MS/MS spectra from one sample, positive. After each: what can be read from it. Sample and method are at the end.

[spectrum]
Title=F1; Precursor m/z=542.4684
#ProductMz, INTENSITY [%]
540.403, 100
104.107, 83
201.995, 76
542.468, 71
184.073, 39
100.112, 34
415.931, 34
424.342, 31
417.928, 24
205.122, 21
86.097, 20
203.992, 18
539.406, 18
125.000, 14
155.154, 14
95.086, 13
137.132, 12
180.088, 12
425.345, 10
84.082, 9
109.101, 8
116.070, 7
Small ions: 155.154 C9H19N2+, 116.070 C5H10NO2+, 109.101 C8H13+, 104.107 C5H14NO+, 100.112 C6H14N+, 95.086 C7H11+, 86.097 C5H12N+, 84.082 C5H10N+. Retention 11.7 min.

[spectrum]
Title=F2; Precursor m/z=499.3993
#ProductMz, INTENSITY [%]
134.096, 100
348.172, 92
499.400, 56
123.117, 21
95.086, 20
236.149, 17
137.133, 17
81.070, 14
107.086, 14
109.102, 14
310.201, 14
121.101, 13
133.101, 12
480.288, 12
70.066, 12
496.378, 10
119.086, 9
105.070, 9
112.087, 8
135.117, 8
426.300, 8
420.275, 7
Small ions: 134.096 C9H12N+, 119.086 C9H11+, 109.102 C8H13+, 107.086 C8H11+, 105.070 C8H9+, 95.086 C7H11+, 81.070 C6H9+, 70.066 C4H8N+. Retention 11.7 min.

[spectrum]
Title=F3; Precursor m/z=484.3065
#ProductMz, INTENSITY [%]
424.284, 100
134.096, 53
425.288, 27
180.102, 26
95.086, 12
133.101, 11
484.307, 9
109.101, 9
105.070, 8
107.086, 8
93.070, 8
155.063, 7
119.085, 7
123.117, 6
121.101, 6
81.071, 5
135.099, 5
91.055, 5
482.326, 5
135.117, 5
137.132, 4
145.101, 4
Ion C29H42NO5+, likely [M+H]+ of C29H41NO5; structure open. Confidence 0.85. Retention 12.1 min.
Fragment ions: m/z 484.307 C29H42NO5+ (precursor); m/z 424.284 C27H38NO3+; m/z 180.102 C10H14NO2+; m/z 145.101 C11H13+; m/z 134.096 C9H12N+; m/z 119.085 C9H11+; m/z 109.101 C8H13+; m/z 107.086 C8H11+; m/z 105.070 C8H9+; m/z 95.086 C7H11+; m/z 93.070 C7H9+; m/z 91.055 C7H7+; m/z 81.071 C6H9+

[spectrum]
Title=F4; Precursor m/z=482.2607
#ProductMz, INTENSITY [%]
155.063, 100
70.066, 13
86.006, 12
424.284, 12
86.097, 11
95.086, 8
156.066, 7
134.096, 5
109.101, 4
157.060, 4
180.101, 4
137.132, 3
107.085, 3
Small ions: 134.096 C9H12N+, 95.086 C7H11+, 86.097 C5H12N+, 70.066 C4H8N+. Retention 11.8 min.

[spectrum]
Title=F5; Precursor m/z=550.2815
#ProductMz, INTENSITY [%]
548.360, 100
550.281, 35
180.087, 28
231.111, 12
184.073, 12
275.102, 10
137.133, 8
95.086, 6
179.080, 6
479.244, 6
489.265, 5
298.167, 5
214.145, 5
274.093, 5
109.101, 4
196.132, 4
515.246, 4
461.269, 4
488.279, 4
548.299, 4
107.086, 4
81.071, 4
Small ions: 95.086 C7H11+. Retention 11.9 min.

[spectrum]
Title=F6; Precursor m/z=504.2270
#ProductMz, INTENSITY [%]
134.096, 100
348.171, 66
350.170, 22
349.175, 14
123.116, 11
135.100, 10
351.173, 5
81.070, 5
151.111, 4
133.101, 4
Small ions: 134.096 C9H12N+. Retention 11.8 min.

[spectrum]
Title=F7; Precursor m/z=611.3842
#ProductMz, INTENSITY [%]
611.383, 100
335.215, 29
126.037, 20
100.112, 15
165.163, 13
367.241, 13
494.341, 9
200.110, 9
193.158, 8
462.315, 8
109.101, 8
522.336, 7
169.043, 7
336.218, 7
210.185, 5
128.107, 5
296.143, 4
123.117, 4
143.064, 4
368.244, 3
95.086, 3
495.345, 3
[M+H]+ of C31H54N4O6S; probably CCCC(CCC(C)C1OC(=O)C(C)NC(=O)C(C(C)CC)N(C)C(=O)C2(C)CSC(=N2)C(C)NC(=O)C1(C)C)OC or a near isomer. Class: Peptidomimetics. Confidence 0.75. Retention 11.9 min.
Chance of each structure for C31H54N4O6S [M+H]+: 75% CCCC(CCC(C)C1OC(=O)C(C)NC(=O)C(C(C)CC)N(C)C(=O)C2(C)CSC(=N2)C(C)NC(=O)C1(C)C)OC; 25% other
Fragment ions: m/z 611.383 C31H55N4O6S+ (precursor); m/z 522.336 C28H48N3O4S+; m/z 462.315 C26H44N3O2S+; m/z 367.241 C20H35N2O2S+; m/z 210.185 C13H24NO+; m/z 200.110 C10H18NOS+; m/z 193.158 C13H21O+; m/z 169.043 C7H9N2OS+; m/z 165.163 C12H21+; m/z 143.064 C6H11N2S+; m/z 128.107 C7H14NO+; m/z 126.037 C6H8NS+; m/z 109.101 C8H13+; m/z 100.112 C6H14N+; m/z 95.086 C7H11+

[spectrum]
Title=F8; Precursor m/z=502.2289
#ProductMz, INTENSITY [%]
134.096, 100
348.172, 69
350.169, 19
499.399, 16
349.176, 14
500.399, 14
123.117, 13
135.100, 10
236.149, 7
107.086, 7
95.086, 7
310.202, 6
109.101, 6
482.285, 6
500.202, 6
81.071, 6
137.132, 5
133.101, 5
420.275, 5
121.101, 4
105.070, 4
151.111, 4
Small ions: 134.096 C9H12N+, 109.101 C8H13+, 107.086 C8H11+, 95.086 C7H11+, 81.071 C6H9+. Retention 11.8 min.

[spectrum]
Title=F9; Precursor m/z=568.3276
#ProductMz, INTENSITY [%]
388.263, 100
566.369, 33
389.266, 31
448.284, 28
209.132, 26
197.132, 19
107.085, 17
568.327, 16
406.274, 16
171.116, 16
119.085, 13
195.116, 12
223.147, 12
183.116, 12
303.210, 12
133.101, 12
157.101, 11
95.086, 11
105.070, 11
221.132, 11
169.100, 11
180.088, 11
Ion C33H46NO7+, likely [M+H]+ of C33H45NO7; structure open. Confidence 0.79. Retention 11.9 min.
Fragment ions: m/z 568.327 C33H46NO7+ (precursor); m/z 448.284 C29H38NO3+; m/z 406.274 C27H36NO2+; m/z 388.263 C27H34NO+; m/z 303.210 C23H27+; m/z 223.147 C17H19+; m/z 221.132 C17H17+; m/z 209.132 C16H17+; m/z 197.132 C15H17+; m/z 195.116 C15H15+; m/z 183.116 C14H15+; m/z 171.116 C13H15+; m/z 169.100 C13H13+; m/z 157.101 C12H13+; m/z 119.085 C9H11+; m/z 107.085 C8H11+; m/z 105.070 C8H9+; m/z 95.086 C7H11+

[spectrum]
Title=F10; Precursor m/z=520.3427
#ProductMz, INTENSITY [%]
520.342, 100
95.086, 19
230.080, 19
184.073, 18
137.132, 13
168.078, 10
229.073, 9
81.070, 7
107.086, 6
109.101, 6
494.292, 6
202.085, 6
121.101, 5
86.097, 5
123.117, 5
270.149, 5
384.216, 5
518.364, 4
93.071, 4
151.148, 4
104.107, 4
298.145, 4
Ranked ion formulas (unconfirmed): C33H46NO4+ (92% of fragment height). Small ions: 151.148 C11H19+, 109.101 C8H13+, 107.086 C8H11+, 104.107 C5H14NO+, 95.086 C7H11+, 93.071 C7H9+, 86.097 C5H12N+, 81.070 C6H9+. Retention 11.6 min.

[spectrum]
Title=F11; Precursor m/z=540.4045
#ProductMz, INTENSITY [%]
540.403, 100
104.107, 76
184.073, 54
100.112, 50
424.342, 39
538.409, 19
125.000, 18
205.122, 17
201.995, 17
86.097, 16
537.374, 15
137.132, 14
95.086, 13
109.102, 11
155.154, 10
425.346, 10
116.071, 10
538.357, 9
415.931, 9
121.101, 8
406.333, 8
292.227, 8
Ion formula probably C27H59NO7P+. A better scan would help confirm this. Confidence 0.52. Retention 11.7 min.
Fragment ions: m/z 540.403 C27H59NO7P+ (precursor); m/z 424.342 C25H46NO4+; m/z 406.333 C25H44NO3+; m/z 292.227 C18H30NO2+; m/z 205.122 C13H17O2+; m/z 184.073 C5H15NO4P+; m/z 125.000 C2H6O4P+; m/z 116.071 C5H10NO2+; m/z 109.102 C8H13+; m/z 104.107 C5H14NO+; m/z 100.112 C6H14N+; m/z 95.086 C7H11+; m/z 86.097 C5H12N+

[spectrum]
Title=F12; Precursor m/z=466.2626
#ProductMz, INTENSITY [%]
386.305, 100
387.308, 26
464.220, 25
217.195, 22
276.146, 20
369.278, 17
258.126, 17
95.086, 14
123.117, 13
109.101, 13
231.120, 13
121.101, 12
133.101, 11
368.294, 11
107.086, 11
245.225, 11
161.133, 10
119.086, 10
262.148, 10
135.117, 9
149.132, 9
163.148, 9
Ion formula probably C25H40NO5S+. Confidence 0.56. Retention 12.1 min.
Fragment ions: m/z 386.305 C25H40NO2+; m/z 369.278 C25H37O2+; m/z 368.294 C25H38NO+; m/z 262.148 C12H24NO3S+; m/z 245.225 C18H29+; m/z 231.120 C15H19S+; m/z 217.195 C16H25+; m/z 163.148 C12H19+; m/z 161.133 C12H17+; m/z 149.132 C11H17+; m/z 119.086 C9H11+; m/z 109.101 C8H13+; m/z 107.086 C8H11+; m/z 95.086 C7H11+

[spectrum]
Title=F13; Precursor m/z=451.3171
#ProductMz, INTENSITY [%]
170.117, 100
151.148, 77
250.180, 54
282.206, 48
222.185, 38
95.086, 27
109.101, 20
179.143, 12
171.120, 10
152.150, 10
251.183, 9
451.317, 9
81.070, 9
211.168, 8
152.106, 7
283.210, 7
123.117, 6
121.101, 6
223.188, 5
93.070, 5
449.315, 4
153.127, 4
Ion formula probably C25H43N2O5+. Confidence 0.59. Retention 11.6 min.
Fragment ions: m/z 282.206 C16H28NO3+; m/z 250.180 C15H24NO2+; m/z 222.185 C14H24NO+; m/z 211.168 C13H23O2+; m/z 179.143 C12H19O+; m/z 170.117 C9H16NO2+; m/z 152.106 C9H14NO+; m/z 151.148 C11H19+; m/z 109.101 C8H13+; m/z 95.086 C7H11+; m/z 93.070 C7H9+; m/z 81.070 C6H9+

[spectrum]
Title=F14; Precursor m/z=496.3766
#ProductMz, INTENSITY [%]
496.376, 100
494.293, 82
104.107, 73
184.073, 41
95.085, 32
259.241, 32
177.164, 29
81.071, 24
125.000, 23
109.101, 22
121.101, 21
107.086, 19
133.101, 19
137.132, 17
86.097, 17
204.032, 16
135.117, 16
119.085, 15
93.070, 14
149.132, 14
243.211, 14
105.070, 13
Ion C25H55NO6P+, likely [M+H]+ of C25H54NO6P; structure open. Class: Glycerophospholipids. Confidence 0.98. Retention 11.6 min.
Fragment ions: m/z 496.376 C25H55NO6P+ (precursor); m/z 259.241 C19H31+; m/z 243.211 C18H27+; m/z 184.073 C5H15NO4P+; m/z 177.164 C13H21+; m/z 149.132 C11H17+; m/z 125.000 C2H6O4P+; m/z 119.085 C9H11+; m/z 109.101 C8H13+; m/z 107.086 C8H11+; m/z 105.070 C8H9+; m/z 104.107 C5H14NO+; m/z 95.085 C7H11+; m/z 93.070 C7H9+; m/z 86.097 C5H12N+; m/z 81.071 C6H9+

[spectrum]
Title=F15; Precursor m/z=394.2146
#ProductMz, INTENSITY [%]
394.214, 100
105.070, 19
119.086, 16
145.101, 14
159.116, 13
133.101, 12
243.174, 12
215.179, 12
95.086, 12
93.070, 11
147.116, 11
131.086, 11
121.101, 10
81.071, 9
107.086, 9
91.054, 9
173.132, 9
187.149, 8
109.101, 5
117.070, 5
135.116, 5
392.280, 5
Ranked ion formulas (unconfirmed): C21H33NO4P+ (100% of fragment height); C20H32N3O3S+ (100% of fragment height); C28H28NO+ (100% of fragment height). Small ions: 173.132 C13H17+, 145.101 C11H13+, 131.086 C10H11+, 119.086 C9H11+, 117.070 C9H9+, 109.101 C8H13+, 107.086 C8H11+, 105.070 C8H9+, 95.086 C7H11+, 93.070 C7H9+, 91.054 C7H7+, 81.071 C6H9+. Retention 12.1 min.

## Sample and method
Species: Tethya (sponge)
This injection: material: frozen sponge tissue; setting: Solomon Islands; extract: dichloromethane-methanol (1:1); method: C18 reversed phase, positive ESI, Bruker ImpactII Qq-TOF
Data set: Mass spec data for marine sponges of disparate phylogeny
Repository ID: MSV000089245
